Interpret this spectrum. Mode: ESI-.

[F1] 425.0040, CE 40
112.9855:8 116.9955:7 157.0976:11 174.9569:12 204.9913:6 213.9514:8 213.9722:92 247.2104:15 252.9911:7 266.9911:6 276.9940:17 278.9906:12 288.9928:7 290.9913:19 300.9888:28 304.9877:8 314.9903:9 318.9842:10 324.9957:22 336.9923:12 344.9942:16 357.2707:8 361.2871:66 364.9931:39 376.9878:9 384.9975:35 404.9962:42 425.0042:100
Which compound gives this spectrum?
No confident formula. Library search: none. The spectrum may be mixed. Elutes at 6.8 min.

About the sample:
Organism: Triticum aestivum
MS platform: Thermo Q Exactive HF-X Orbitrap
Extract: 80% methanol
Method: negative polarity, C18
Strain: Zhoumai 22
Material: grain
This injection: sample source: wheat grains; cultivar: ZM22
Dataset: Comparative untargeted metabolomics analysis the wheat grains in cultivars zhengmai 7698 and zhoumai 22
